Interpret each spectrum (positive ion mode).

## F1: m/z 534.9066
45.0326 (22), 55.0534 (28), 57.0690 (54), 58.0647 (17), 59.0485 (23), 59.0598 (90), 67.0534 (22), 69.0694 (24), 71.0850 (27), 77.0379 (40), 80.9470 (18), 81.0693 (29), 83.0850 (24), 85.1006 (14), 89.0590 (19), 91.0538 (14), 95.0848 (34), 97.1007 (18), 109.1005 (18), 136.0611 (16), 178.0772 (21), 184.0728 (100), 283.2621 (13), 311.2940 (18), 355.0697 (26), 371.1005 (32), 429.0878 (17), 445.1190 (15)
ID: Fragments with one fitting formula: 91.0538 C7H7+. No formula scored well. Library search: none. RT = 18.3 min

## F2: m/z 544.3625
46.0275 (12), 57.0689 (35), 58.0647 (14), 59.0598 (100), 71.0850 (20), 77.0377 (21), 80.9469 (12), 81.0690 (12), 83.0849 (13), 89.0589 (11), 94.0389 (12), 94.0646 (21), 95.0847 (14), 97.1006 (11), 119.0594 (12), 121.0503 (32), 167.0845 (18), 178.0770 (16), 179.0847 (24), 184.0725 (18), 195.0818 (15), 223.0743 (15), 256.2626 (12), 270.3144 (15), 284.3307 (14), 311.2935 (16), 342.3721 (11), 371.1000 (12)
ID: Fragments with one fitting formula: 58.0647 C3H8N+. No formula scored well. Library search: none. RT = 18.4 min

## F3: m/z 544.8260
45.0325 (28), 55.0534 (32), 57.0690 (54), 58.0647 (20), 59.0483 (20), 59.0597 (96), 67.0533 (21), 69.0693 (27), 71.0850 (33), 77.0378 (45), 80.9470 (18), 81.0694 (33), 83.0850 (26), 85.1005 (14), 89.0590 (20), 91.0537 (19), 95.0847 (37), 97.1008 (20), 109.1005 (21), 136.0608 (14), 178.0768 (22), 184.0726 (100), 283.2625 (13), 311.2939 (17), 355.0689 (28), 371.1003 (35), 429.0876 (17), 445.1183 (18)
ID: Fragments with one fitting formula: 97.1008 C7H13+, 58.0647 C3H8N+. No formula scored well. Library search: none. RT = 18.4 min

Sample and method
Organism listed for the study: Water
Run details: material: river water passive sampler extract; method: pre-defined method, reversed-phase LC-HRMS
Keywords: Network
MassIVE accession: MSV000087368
